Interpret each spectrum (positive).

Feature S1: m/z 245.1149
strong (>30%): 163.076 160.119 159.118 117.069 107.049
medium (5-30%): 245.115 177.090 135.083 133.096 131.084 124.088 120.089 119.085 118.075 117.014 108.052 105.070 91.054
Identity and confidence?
Tentatively 2-Hydroxyibuprofen, CC(C(=O)O)c1ccc(CC(C)(C)O)cc1 (C13H18O3, [M+Na]+). Likely class: Phenylpropanoic acids. Estimated probability 0.59. tR 4.5 min.
Peak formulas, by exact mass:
91.054 C7H7+
105.070 C8H9+
107.049 C7H7O+
117.069 C9H9+
119.085 C9H11+
159.118 C12H15+
163.076 C10H11O2+
177.090 C11H13O2+
245.115 C13H18NaO3+ precursor
Possible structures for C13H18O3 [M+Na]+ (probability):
2-Hydroxyibuprofen, CC(C(=O)O)c1ccc(CC(C)(C)O)cc1 (0.59)
none of these (0.41)

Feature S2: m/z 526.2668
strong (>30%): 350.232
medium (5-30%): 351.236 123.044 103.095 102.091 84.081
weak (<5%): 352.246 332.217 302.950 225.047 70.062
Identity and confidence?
Small ions: 123.044 C7H7O2+, 102.091 C5H12NO+, 84.081 C5H10N+. tR 4.8 min.

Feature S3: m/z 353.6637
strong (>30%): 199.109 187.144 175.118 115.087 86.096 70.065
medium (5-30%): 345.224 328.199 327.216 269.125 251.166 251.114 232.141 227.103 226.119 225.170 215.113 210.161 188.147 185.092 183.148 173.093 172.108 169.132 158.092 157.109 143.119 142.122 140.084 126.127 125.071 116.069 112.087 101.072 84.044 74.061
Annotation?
Small ions: 126.127 C8H16N+, 125.071 C6H9N2O+, 115.087 C5H11N2O+, 86.096 C5H12N+, 84.044 C4H6NO+, 70.065 C4H8N+. tR 3.3 min.

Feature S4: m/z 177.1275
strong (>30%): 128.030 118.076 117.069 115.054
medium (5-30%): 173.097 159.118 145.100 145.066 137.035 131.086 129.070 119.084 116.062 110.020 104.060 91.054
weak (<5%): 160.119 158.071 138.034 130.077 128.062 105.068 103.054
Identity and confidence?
Ion formula probably C12H17O+. The call may need more than this one scan. Estimated probability 0.82. tR 4.7 min.
Peak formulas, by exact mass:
91.054 C7H7+
115.054 C9H7+
117.069 C9H9+
129.070 C10H9+
131.086 C10H11+

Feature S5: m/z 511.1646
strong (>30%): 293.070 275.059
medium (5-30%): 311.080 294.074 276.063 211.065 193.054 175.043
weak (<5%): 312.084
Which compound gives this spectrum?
Tentative formulas, best first: C24H33O8P2+ (98% of fragment height). tR 4.6 min.

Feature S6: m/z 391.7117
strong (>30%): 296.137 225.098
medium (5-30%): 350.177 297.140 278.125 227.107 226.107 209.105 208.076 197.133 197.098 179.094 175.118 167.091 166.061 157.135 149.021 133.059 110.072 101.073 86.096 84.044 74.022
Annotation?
Small ions: 86.096 C5H12N+, 84.044 C4H6NO+. tR 3.2 min.

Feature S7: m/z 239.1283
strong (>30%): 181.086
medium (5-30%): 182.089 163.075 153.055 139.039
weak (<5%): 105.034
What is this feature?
Ion C13H19O4+, likely [M+H]+ of C13H18O4; structure open. Estimated probability 0.70. tR 5.2 min.
Peak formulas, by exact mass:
139.039 C7H7O3+
153.055 C8H9O3+
163.075 C10H11O2+
181.086 C10H13O3+

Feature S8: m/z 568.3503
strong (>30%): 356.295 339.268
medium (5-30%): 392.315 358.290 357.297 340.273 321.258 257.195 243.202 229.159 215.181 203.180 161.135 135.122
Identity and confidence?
Ion formula probably C30H50NO9+. A better scan would help confirm this. Estimated probability 0.59. tR 5.4 min.
Peak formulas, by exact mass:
203.180 C15H23+
229.159 C16H21O+
339.268 C24H35O+
356.295 C24H38NO+
392.315 C24H42NO3+
Possible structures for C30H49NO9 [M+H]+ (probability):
CC(CCC(N)=O)C1CCC2C3CCC4CC(OC5OC(C(=O)O)C(O)C(O)C5O)CCC4(C)C3CC(O)C12C (in silico) (0.11)
none of these (0.89)

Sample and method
Organism or sample type: Homo sapiens
Instrument: maXis
Clinical group: HIV+, Lifetime MDD
Mdd onset: After HIV
Material: blood plasma
Data set: HNRC Plasma Samples - HIV+ and Control Patients - U19
Repository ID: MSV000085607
